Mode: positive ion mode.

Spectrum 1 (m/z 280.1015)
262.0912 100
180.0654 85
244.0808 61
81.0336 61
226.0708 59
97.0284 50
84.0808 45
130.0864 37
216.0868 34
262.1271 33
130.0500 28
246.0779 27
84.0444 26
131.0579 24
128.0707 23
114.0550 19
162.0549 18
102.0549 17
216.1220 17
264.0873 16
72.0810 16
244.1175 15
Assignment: Likely formula C10H17NO8 ([M+H]+, ion C10H18NO8+). This scan alone may not settle the call. Estimated probability 0.72. RT = 0.4 min.
Candidates for C10H17NO8 [M+H]+, with the chance of each: O=C(O)CCC(NCC1(O)OCC(O)C1O)C(=O)O (in silico) 5%; O=C(O)CCC(NCC(=O)C(O)C(O)CO)C(=O)O (in silico) 3%; NC(CCC(=O)O)C(=O)OCC1OC(O)C(O)C1O 3%; something else 89%
Peak formulas, by exact mass: 72.0810 C4H10N+; 81.0336 C5H5O+; 84.0444 C4H6NO+; 84.0808 C5H10N+; 97.0284 C5H5O2+; 102.0549 C4H8NO2+; 114.0550 C5H8NO2+; 128.0707 C6H10NO2+; 130.0500 C5H8NO3+; 130.0864 C6H12NO2+; 162.0549 C9H8NO2+; 180.0654 C9H10NO3+; 216.0868 C9H14NO5+; 226.0708 C10H12NO5+; 244.0808 C10H14NO6+; 262.0912 C10H16NO7+

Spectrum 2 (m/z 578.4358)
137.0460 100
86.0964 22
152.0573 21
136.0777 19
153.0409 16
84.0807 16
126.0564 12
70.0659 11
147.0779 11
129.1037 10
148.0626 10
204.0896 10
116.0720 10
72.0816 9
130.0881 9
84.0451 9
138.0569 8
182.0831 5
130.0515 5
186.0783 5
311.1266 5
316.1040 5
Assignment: By mass alone: 86.0964 C5H12N+, 84.0807 C5H10N+, 84.0451 C4H6NO+, 72.0816 C4H10N+, 70.0659 C4H8N+. Often a marker: 86.0964 (leucine or isoleucine immonium), 84.0807 (lysine or pipecolate immonium); isomers are possible. No formula scored well. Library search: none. RT = 0.5 min

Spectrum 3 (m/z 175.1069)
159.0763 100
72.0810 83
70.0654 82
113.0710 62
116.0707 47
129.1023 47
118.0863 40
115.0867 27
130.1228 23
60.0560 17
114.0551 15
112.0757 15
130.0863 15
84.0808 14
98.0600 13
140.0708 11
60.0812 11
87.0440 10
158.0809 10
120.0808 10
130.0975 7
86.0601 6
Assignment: [M+H]+ of C7H14N2O3; a weak lead is Gly-Val, CC(C)C(NC(=O)CN)C(=O)O or something close to it. Class: Carboxylic acids and derivatives. Estimated probability 0.59. RT = 0.5 min.
Candidates for C7H14N2O3 [M+H]+, with the chance of each: Gly-Val, CC(C)C(NC(=O)CN)C(=O)O 44%; something else 56%
Peak formulas, by exact mass: 60.0812 C3H10N+; 70.0654 C4H8N+; 72.0810 C4H10N+; 84.0808 C5H10N+; 86.0601 C4H8NO+; 87.0440 C4H7O2+; 98.0600 C5H8NO+; 112.0757 C6H10NO+; 113.0710 C5H9N2O+; 114.0551 C5H8NO2+; 115.0867 C5H11N2O+; 116.0707 C5H10NO2+; 118.0863 C5H12NO2+; 129.1023 C6H13N2O+; 130.0863 C6H12NO2+; 140.0708 C7H10NO2+; 158.0809 C7H12NO3+; 159.0763 C6H11N2O3+

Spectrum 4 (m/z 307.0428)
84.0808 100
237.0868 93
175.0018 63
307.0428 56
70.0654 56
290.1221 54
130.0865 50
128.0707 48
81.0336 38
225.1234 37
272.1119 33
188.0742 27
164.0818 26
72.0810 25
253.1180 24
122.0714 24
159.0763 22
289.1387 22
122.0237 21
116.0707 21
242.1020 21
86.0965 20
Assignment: Losses from the precursor: C5H8O4 to 175.0018. By mass alone: 116.0707 C5H10NO2+, 86.0965 C5H12N+, 84.0808 C5H10N+, 72.0810 C4H10N+, 70.0654 C4H8N+. Often a marker: 86.0965 (leucine or isoleucine immonium), 84.0808 (lysine or pipecolate immonium), 70.0654 (proline immonium); isomers are possible. No formula scored well. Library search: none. RT = 0.4 min

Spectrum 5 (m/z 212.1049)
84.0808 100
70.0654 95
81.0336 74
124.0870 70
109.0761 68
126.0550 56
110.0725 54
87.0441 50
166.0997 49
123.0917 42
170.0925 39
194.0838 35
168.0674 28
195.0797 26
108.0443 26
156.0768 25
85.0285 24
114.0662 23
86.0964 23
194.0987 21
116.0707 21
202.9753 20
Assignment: Losses from the precursor: NH3 to 195.0797, CH2O2 to 166.0997. By mass alone: 123.0917 C7H11N2+, 116.0707 C5H10NO2+, 109.0761 C6H9N2+, 87.0441 C4H7O2+, 86.0964 C5H12N+, 85.0285 C4H5O2+, 84.0808 C5H10N+, 70.0654 C4H8N+. Often a marker: 86.0964 (leucine or isoleucine immonium), 84.0808 (lysine or pipecolate immonium), 70.0654 (proline immonium); isomers are possible. Tentative formulas, best first: C7H19NO4P+ 0.12. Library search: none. RT = 0.4 min

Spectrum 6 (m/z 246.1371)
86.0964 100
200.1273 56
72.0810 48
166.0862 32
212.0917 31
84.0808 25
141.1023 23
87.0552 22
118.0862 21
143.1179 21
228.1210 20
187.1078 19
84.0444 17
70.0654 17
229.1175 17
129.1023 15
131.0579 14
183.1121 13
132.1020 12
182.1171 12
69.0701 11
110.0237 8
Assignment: By mass alone: 87.0552 C3H7N2O+, 86.0964 C5H12N+, 84.0808 C5H10N+, 84.0444 C4H6NO+, 72.0810 C4H10N+, 70.0654 C4H8N+, 69.0701 C5H9+. Often a marker: 86.0964 (leucine or isoleucine immonium), 84.0808 (lysine or pipecolate immonium), 84.0444 (glutamate or glutamine fragment); isomers are possible. No formula scored well. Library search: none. RT = 0.5 min

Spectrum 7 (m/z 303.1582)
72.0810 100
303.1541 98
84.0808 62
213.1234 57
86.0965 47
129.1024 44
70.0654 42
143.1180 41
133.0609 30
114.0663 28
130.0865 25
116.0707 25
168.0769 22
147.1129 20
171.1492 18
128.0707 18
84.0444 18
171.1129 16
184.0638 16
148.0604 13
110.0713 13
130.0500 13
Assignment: By mass alone: 116.0707 C5H10NO2+, 86.0965 C5H12N+, 84.0808 C5H10N+, 84.0444 C4H6NO+, 72.0810 C4H10N+, 70.0654 C4H8N+. Often a marker: 86.0965 (leucine or isoleucine immonium), 84.0808 (lysine or pipecolate immonium), 84.0444 (glutamate or glutamine fragment); isomers are possible. Tentative formulas, best first: C12H24N4O3P+ 0.11. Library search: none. RT = 0.4 min

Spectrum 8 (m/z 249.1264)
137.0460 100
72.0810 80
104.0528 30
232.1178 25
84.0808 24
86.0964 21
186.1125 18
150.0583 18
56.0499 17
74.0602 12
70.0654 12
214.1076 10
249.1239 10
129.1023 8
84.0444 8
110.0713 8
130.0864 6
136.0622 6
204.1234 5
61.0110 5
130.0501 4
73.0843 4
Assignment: The ion is C10H21N2O3S+. Class: Carboxylic acids and derivatives. Estimated probability 0.99. RT = 0.6 min.
Peak formulas, by exact mass: 56.0499 C3H6N+; 61.0110 C2H5S+; 70.0654 C4H8N+; 72.0810 C4H10N+; 74.0602 C3H8NO+; 84.0444 C4H6NO+; 84.0808 C5H10N+; 86.0964 C5H12N+; 104.0528 C4H10NS+; 129.1023 C6H13N2O+; 130.0501 C5H8NO3+; 130.0864 C6H12NO2+; 150.0583 C5H12NO2S+; 186.1125 C9H16NO3+; 249.1239 C10H21N2O3S+ precursor

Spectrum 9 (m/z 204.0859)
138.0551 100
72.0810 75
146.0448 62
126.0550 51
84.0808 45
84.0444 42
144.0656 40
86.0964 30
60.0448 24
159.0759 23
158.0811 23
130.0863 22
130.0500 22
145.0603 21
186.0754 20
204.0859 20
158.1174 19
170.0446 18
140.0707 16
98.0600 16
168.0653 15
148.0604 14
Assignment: [M+H-H2O]+ of C8H15NO6; a weak lead is N-acetylglucosamine, CC(=O)NC1C(O)OC(CO)C(O)C1O or something close to it. Estimated probability 0.61. RT = 0.4 min.
Candidates, with the chance of each: N-acetylglucosamine, CC(=O)NC1C(O)OC(CO)C(O)C1O as [M+H-H2O]+ 23%; CC(=O)NC1C2COC(O2)C(O)C1O as [M+H]+ 3%; something else 74%
Peak formulas, by exact mass: 60.0448 C2H6NO+; 72.0810 C4H10N+; 84.0444 C4H6NO+; 84.0808 C5H10N+; 86.0964 C5H12N+; 98.0600 C5H8NO+; 126.0550 C6H8NO2+; 130.0500 C5H8NO3+; 130.0863 C6H12NO2+; 138.0551 C7H8NO2+; 140.0707 C7H10NO2+; 144.0656 C6H10NO3+; 146.0448 C5H8NO4+; 148.0604 C5H10NO4+; 158.0811 C7H12NO3+; 168.0653 C8H10NO3+; 170.0446 C7H8NO4+; 186.0754 C8H12NO4+; 204.0859 C8H14NO5+ precursor

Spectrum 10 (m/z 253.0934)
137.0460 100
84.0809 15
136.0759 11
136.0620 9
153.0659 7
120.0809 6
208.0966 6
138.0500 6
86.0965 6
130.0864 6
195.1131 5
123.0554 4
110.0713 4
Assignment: [M+H]+ of C10H12N4O4, probably Deoxyinosine, O=c1[nH]cnc2c1ncn2C1CC(O)C(CO)O1. Class: Purine nucleosides. Estimated probability 0.70. RT = 0.5 min.
Candidates for C10H12N4O4 [M+H]+, with the chance of each: Deoxyinosine, O=c1[nH]cnc2c1ncn2C1CC(O)C(CO)O1 70%; something else 30%
Peak formulas, by exact mass: 84.0809 C5H10N+; 110.0713 C5H8N3+; 120.0809 C8H10N+; 123.0554 C6H7N2O+; 136.0759 C8H10NO+; 137.0460 C5H5N4O+ (piece *n1cnc2c(=O)[nH]cnc21); 153.0659 C7H9N2O2+

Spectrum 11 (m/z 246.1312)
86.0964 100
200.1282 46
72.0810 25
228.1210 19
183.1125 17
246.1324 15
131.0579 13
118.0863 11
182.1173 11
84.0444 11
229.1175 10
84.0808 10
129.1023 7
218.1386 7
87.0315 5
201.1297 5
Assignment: Likely formula C11H19NO5 ([M+H]+, ion C11H20NO5+). Class: Carboxylic acids and derivatives. Estimated probability 0.86. RT = 0.5 min.
Peak formulas, by exact mass: 72.0810 C4H10N+; 84.0444 C4H6NO+; 84.0808 C5H10N+; 86.0964 C5H12N+; 118.0863 C5H12NO2+; 182.1173 C10H16NO2+; 200.1282 C10H18NO3+; 218.1386 C10H20NO4+; 246.1324 C11H20NO5+ precursor

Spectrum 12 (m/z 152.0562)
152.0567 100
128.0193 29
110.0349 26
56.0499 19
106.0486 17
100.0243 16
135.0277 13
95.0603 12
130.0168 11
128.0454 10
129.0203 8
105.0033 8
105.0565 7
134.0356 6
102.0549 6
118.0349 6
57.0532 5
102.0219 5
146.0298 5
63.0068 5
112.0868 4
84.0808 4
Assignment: The ion is C5H6N5O+. This scan alone may not settle the call. RT = 0.4 min

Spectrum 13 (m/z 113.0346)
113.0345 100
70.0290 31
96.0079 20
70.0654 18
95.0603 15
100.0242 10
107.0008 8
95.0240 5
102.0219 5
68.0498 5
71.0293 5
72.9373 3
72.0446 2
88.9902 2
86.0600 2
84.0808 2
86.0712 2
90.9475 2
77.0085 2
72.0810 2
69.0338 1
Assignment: Likely formula C4H4N2O2 ([M+H]+, ion C4H5N2O2+). RT = 0.4 min

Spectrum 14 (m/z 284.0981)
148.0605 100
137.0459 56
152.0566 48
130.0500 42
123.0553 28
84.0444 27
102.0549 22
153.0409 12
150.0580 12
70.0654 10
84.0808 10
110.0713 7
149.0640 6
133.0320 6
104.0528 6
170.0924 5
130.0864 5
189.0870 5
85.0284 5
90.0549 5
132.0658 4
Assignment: Best ion formula, uncertain: C10H14N5O5+. Estimated probability 0.54. RT = 0.4 min.
Peak formulas, by exact mass: 70.0654 C4H8N+; 84.0444 C4H6NO+; 84.0808 C5H10N+; 85.0284 C4H5O2+; 90.0549 C3H8NO2+; 102.0549 C4H8NO2+; 110.0713 C5H8N3+; 123.0553 C6H7N2O+; 130.0500 C5H8NO3+; 130.0864 C6H12NO2+; 132.0658 C5H10NO3+; 137.0459 C5H5N4O+; 148.0605 C5H10NO4+; 152.0566 C5H6N5O+; 153.0409 C5H5N4O2+; 170.0924 C7H12N3O2+; 189.0870 C7H13N2O4+

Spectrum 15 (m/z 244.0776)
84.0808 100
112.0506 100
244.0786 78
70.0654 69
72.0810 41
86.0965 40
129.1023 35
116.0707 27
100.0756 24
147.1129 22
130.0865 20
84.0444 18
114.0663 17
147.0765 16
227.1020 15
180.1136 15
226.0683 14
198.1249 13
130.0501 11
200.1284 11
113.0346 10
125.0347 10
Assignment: Likely formula C8H15NO6 ([M+Na]+, ion C8H15NNaO6+). Class: Organooxygen compounds. Estimated probability 0.84. RT = 0.4 min.
Candidates for C8H15NO6 [M+Na]+, with the chance of each: N-acetylglucosamine, CC(=O)NC1C(O)OC(CO)C(O)C1O 25%; CN(C=O)C1C(O)OC(CO)C(O)C1O 14%; N-Acetyl-D-Mannosamine, CC(=O)NC(C=O)C(O)C(O)C(O)CO 9%; something else 52%
Peak formulas, by exact mass: 70.0654 C4H8N+; 72.0810 C4H10N+; 84.0444 C4H6NO+; 84.0808 C5H10N+; 86.0965 C5H12N+; 100.0756 C5H10NO+; 116.0707 C5H10NO2+; 130.0501 C5H8NO3+; 130.0865 C6H12NO2+; 226.0683 C8H13NNaO5+; 244.0786 C8H15NNaO6+ precursor

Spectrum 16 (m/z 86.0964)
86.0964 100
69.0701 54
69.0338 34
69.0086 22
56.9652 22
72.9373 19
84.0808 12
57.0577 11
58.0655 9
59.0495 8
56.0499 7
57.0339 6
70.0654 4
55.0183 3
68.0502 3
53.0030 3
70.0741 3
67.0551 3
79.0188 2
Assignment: Likely formula C5H11N ([M+H]+, ion C5H12N+). RT = 0.5 min

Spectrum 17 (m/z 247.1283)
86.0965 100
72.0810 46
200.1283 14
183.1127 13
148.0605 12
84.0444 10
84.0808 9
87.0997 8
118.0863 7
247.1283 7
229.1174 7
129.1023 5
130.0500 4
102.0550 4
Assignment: Likely formula C10H18N2O5 ([M+H]+, ion C10H19N2O5+). Class: Carboxylic acids and derivatives. Estimated probability 0.98. RT = 0.4 min.
Candidates for C10H18N2O5 [M+H]+, with the chance of each: Ile-Asp, CCC(C)C(N)C(=O)NC(CC(=O)O)C(=O)O 13%; Leu-Asp, CC(C)CC(N)C(=O)NC(CC(=O)O)C(=O)O 11%; Asp-Ile, CCC(C)C(NC(=O)C(N)CC(=O)O)C(=O)O 7%; something else 69%
Peak formulas, by exact mass: 72.0810 C4H10N+; 84.0444 C4H6NO+; 84.0808 C5H10N+; 86.0965 C5H12N+; 102.0550 C4H8NO2+; 118.0863 C5H12NO2+; 129.1023 C6H13N2O+; 130.0500 C5H8NO3+; 148.0605 C5H10NO4+; 183.1127 C9H15N2O2+; 229.1174 C10H17N2O4+; 247.1283 C10H19N2O5+ precursor

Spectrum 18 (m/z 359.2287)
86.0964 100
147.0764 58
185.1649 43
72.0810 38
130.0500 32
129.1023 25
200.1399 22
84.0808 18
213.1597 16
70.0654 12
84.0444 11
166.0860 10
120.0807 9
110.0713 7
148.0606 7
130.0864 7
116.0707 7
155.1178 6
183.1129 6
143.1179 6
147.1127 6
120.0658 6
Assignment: Likely formula C16H30N4O5 ([M+H]+, ion C16H31N4O5+). Class: Polypeptides. Estimated probability 0.94. RT = 0.6 min.
Candidates for C16H30N4O5 [M+H]+, with the chance of each: Val-Leu-Gln, CC(C)CC(NC(=O)C(N)C(C)C)C(=O)NC(CCC(N)=O)C(=O)O 21%; Val-Ile-Gln, CCC(C)C(NC(=O)C(N)C(C)C)C(=O)NC(CCC(N)=O)C(=O)O 12%; something else 67%
Peak formulas, by exact mass: 70.0654 C4H8N+; 72.0810 C4H10N+; 84.0444 C4H6NO+; 84.0808 C5H10N+; 86.0964 C5H12N+; 110.0713 C5H8N3+; 116.0707 C5H10NO2+; 120.0658 C4H10NO3+; 120.0807 C8H10N+; 129.1023 C6H13N2O+; 130.0500 C5H8NO3+; 130.0864 C6H12NO2+; 143.1179 C7H15N2O+; 147.0764 C5H11N2O3+; 147.1127 C6H15N2O2+; 148.0606 C5H10NO4+; 155.1178 C8H15N2O+; 166.0860 C9H12NO2+; 183.1129 C9H15N2O2+; 185.1649 C10H21N2O+; 200.1399 C9H18N3O2+; 213.1597 C11H21N2O2+

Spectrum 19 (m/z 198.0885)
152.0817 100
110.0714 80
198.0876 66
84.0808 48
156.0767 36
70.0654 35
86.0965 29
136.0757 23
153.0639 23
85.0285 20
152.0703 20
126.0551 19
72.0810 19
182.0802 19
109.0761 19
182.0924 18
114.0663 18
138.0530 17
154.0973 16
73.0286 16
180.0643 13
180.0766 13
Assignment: Tentatively N-Acetylhistidine, CC(=O)NC(Cc1cnc[nH]1)C(=O)O (C8H11N3O3, [M+H]+). Estimated probability 0.66. RT = 0.4 min.
Candidates for C8H11N3O3 [M+H]+, with the chance of each: N-Acetylhistidine, CC(=O)NC(Cc1cnc[nH]1)C(=O)O 66%; something else 34%
Peak formulas, by exact mass: 70.0654 C4H8N+; 72.0810 C4H10N+; 73.0286 C3H5O2+; 84.0808 C5H10N+; 85.0285 C4H5O2+; 86.0965 C5H12N+; 109.0761 C6H9N2+; 110.0714 C5H8N3+; 114.0663 C4H8N3O+; 126.0551 C6H8NO2+; 152.0817 C7H10N3O+; 154.0973 C7H12N3O+; 156.0767 C6H10N3O2+; 180.0766 C8H10N3O2+; 198.0876 C8H12N3O3+ precursor

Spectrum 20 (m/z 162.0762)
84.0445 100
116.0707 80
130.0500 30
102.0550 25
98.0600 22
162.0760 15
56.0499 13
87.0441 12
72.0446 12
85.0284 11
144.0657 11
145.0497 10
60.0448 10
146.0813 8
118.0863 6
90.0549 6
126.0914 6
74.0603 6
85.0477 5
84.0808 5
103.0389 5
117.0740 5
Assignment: [M+H]+ of C6H11NO4, probably Glutamic acid gamma methyl ester, COC(=O)CCC(N)C(=O)O. Class: Carboxylic acids and derivatives. Estimated probability 0.82. RT = 0.4 min.
Candidates for C6H11NO4 [M+H]+, with the chance of each: Glutamic acid gamma methyl ester, COC(=O)CCC(N)C(=O)O 82%; something else 18%
Peak formulas, by exact mass: 56.0499 C3H6N+; 60.0448 C2H6NO+; 72.0446 C3H6NO+; 74.0603 C3H8NO+; 84.0445 C4H6NO+; 84.0808 C5H10N+; 85.0284 C4H5O2+; 87.0441 C4H7O2+ (piece *CCC(=O)OC); 90.0549 C3H8NO2+; 98.0600 C5H8NO+; 102.0550 C4H8NO2+ (piece *CCC(N)C(=O)O); 103.0389 C4H7O3+; 116.0707 C5H10NO2+; 118.0863 C5H12NO2+; 130.0500 C5H8NO3+; 144.0657 C6H10NO3+; 145.0497 C6H9O4+; 162.0760 C6H12NO4+ precursor

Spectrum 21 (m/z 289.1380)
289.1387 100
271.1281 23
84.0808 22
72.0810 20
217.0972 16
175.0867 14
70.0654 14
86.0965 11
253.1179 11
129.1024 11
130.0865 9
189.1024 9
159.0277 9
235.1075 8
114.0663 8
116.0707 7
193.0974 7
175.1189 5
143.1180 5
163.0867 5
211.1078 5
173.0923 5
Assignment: Likely formula C12H20N2O6 ([M+H]+, ion C12H21N2O6+). Estimated probability 0.77. RT = 0.4 min.
Peak formulas, by exact mass: 70.0654 C4H8N+; 72.0810 C4H10N+; 84.0808 C5H10N+; 86.0965 C5H12N+; 116.0707 C5H10NO2+; 129.1024 C6H13N2O+; 130.0865 C6H12NO2+; 143.1180 C7H15N2O+; 159.0277 C6H7O5+; 163.0867 C9H11N2O+; 173.0923 C7H13N2O3+; 175.0867 C10H11N2O+; 189.1024 C11H13N2O+; 193.0974 C10H13N2O2+; 211.1078 C10H15N2O3+; 217.0972 C12H13N2O2+; 235.1075 C12H15N2O3+; 253.1179 C12H17N2O4+; 271.1281 C12H19N2O5+; 289.1387 C12H21N2O6+ precursor

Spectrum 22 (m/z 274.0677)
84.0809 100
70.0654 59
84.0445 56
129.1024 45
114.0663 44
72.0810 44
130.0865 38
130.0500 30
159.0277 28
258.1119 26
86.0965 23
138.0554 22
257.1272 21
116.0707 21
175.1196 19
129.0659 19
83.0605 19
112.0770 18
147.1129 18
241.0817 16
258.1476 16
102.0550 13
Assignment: Likely formula C9H17NO6 ([M+K]+, ion C9H17KNO6+). Another ion of the same compound would help confirm this. Estimated probability 0.71. RT = 0.4 min.
Peak formulas, by exact mass: 70.0654 C4H8N+; 72.0810 C4H10N+; 84.0445 C4H6NO+; 84.0809 C5H10N+; 86.0965 C5H12N+; 102.0550 C4H8NO2+; 112.0770 C6H10NO+; 116.0707 C5H10NO2+; 130.0500 C5H8NO3+; 130.0865 C6H12NO2+; 138.0554 C7H8NO2+; 159.0277 C6H7O5+

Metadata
Organism: Mus musculus
Acquired on: Q-Exactive
Preparation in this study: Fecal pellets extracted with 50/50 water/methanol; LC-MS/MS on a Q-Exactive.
Sample: genotype: LDLR knockout; dose: 4 weeks; treatment: room air control; medium: high-fat diet; material: feces; time: collection 1; setting: On counter; cage: 12; latitude and longitude as deposited: 32.84 N, 117.26 W; extract: 50/50 water/methanol
Dataset: Mouse Fecal Metabolites
